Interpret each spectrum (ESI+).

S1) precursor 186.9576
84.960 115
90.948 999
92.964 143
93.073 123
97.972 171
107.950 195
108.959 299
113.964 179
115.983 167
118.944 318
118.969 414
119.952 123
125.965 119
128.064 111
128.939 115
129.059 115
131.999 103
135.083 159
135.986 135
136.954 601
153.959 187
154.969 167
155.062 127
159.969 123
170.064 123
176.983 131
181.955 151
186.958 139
Likely inorganic or metal-containing ion. This scan alone may not settle the call. (p = 0.63). Retention time: 105 s.

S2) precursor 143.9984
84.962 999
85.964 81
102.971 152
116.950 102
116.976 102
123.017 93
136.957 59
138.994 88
Likely inorganic or metal-containing ion. This scan alone may not settle the call. (p = 0.69). Retention time: 119 s.

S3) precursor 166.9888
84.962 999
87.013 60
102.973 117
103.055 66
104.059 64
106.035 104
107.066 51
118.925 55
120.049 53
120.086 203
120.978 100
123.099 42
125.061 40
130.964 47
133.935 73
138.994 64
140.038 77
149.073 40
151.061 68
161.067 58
Likely inorganic or metal-containing ion. This scan alone may not settle the call. (p = 0.77). Retention time: 85 s.

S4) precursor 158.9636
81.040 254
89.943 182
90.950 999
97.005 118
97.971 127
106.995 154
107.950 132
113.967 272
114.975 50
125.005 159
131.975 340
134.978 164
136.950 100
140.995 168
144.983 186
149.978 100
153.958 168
Likely inorganic or metal-containing ion. This scan alone may not settle the call. (p = 0.78). Retention time: 126 s.

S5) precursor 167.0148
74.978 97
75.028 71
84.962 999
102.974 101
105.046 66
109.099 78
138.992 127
Likely inorganic or metal-containing ion. (p = 0.80). Retention time: 122 s.

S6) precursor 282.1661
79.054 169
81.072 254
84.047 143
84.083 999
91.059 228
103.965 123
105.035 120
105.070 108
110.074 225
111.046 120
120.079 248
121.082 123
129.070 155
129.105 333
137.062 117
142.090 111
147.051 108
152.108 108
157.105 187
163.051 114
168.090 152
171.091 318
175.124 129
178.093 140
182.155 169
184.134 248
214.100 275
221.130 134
By mass alone: 79.054 C6H7+. No confident formula. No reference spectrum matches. Retention time: 138 s.

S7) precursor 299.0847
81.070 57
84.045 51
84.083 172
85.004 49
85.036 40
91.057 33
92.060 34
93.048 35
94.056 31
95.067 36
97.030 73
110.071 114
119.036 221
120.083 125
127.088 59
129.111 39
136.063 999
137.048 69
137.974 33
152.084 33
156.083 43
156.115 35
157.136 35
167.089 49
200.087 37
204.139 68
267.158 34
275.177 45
By mass alone: 127.088 C6H11N2O+, 110.071 C5H8N3+, 84.045 C4H6NO+, 81.070 C6H9+. No confident formula. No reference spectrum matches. Retention time: 133 s.

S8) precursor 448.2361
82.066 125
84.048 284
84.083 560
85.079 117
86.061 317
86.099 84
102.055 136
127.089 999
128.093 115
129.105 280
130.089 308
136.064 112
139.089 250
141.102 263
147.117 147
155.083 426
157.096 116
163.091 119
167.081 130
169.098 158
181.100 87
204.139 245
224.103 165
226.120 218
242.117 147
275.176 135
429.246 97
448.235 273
By mass alone: 147.117 C11H15+, 102.055 C4H8NO2+, 82.066 C5H8N+. No confident formula. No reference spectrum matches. Retention time: 133 s.

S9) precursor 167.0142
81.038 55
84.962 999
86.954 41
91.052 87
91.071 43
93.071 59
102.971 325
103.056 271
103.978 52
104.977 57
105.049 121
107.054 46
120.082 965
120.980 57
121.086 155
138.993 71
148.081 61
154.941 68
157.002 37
Likely calcium adduct ion: CaC5H7N2O2+. This scan alone may not settle the call. (p = 0.69). Retention time: 72 s.

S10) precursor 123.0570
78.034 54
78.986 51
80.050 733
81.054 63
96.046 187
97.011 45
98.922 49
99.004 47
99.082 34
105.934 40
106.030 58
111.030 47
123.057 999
Precursor loses HCN to 96.046, HNCO to 80.050. By mass alone: 80.050 C5H6N+, 78.034 C5H4N+. No confident formula. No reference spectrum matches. Retention time: 77 s.

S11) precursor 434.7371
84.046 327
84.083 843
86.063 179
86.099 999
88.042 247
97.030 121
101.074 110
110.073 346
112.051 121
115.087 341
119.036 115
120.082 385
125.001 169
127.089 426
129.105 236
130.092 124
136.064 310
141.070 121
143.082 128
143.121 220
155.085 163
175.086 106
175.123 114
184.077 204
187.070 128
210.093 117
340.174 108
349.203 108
By mass alone: 155.085 C12H11+, 141.070 C11H9+, 115.087 C5H11N2O+. No confident formula. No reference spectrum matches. Retention time: 136 s.

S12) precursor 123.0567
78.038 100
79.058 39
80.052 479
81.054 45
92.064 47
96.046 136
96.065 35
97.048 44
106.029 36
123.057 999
Precursor loses HCN to 96.046, HNCO to 80.052. No confident formula. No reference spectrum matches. Retention time: 127 s.

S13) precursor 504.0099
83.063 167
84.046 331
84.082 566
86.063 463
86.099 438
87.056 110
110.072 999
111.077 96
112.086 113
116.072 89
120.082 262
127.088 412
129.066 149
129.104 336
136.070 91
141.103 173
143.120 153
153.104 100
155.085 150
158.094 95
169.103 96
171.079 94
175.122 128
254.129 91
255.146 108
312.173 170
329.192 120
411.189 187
By mass alone: 155.085 C12H11+, 141.103 C7H13N2O+, 129.066 C5H9N2O2+, 112.086 C5H10N3+. No confident formula. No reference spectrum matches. Retention time: 137 s.

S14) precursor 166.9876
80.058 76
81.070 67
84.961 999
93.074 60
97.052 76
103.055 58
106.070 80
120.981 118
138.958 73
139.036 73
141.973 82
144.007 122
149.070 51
No confident formula. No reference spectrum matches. Retention time: 131 s.

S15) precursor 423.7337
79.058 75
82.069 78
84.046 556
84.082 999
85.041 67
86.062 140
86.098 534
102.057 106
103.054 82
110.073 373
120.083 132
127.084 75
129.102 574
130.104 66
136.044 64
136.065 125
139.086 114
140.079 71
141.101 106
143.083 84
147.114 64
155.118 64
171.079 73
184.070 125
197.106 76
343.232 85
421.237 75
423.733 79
By mass alone: 103.054 C8H7+, 85.041 C3H5N2O+. No confident formula. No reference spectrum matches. Retention time: 136 s.

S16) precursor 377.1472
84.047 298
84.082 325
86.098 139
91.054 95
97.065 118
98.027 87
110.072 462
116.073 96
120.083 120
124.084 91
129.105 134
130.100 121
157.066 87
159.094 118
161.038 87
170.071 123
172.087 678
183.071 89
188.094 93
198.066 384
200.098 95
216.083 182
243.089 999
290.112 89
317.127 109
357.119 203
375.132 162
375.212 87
Likely Riboflavin, Cc1cc2nc3c(=O)[nH]c(=O)nc-3n(CC(O)C(O)C(O)CO)c2cc1C (C17H20N4O6, [M+H]+). Class: Pteridines and derivatives. (p = 0.80). Retention time: 139 s.
Fragment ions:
91.054 = C7H7+
97.065 = C6H9O+
110.072 = C5H8N3+
170.071 = C10H8N3+
172.087 = C10H10N3+
198.066 = C11H8N3O+
290.112 = C14H16N3O4+
Ranked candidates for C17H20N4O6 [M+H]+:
Riboflavin, Cc1cc2nc3c(=O)[nH]c(=O)nc-3n(CC(O)C(O)C(O)CO)c2cc1C (80%)
Cc1ccc2c(nc3c(=O)[nH]c(=O)nc-3n2CC(O)C(O)C(O)CO)c1C (9%)
Cc1ccc2nc3c(=O)[nH]c(=O)nc-3n(CC(O)C(O)C(O)CO)c2c1C (5%)
not listed (6%)

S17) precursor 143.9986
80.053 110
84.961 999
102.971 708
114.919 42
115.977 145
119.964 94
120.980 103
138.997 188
Likely inorganic or metal-containing ion. (p = 0.80). Retention time: 86 s.

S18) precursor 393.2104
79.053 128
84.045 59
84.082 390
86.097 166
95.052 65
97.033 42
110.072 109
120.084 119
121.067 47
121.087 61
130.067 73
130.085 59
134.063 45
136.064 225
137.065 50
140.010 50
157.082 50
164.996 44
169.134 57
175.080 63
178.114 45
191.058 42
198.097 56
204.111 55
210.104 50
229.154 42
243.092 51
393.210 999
By mass alone: 169.134 C9H17N2O+, 86.097 C5H12N+, 84.045 C4H6NO+. No confident formula. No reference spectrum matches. Retention time: 140 s.

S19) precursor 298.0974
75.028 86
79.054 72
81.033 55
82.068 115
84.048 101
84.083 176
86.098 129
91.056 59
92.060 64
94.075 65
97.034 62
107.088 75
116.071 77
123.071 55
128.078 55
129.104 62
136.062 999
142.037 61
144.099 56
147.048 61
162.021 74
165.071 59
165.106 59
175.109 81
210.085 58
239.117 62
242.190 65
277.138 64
[M+H]+ of C11H15N5O3S; a weak lead is 5'-methylthioadenosine, CSCC1OC(n2cnc3c(N)ncnc32)C(O)C1O or something close to it. Class: 5'-deoxyribonucleosides. (p = 0.56). Retention time: 140 s.
Fragment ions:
79.054 = C6H7+
81.033 = C5H5O+
116.071 = C5H10NO2+
136.062 = C5H6N5+
147.048 = C6H11O2S+
Ranked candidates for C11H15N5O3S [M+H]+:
5'-methylthioadenosine, CSCC1OC(n2cnc3c(N)ncnc32)C(O)C1O (36%)
CSC1C(O)C(CO)OC1n1cnc2c(N)ncnc21 (7%)
CC1(n2cnc3c(N)ncnc32)OC(CO)C(O)C1S (4%)
not listed (53%)

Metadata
Organism or sample type: Mus musculus
MS platform: maXis
Health: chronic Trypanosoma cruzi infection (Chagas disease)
Material: heart tissue
Title: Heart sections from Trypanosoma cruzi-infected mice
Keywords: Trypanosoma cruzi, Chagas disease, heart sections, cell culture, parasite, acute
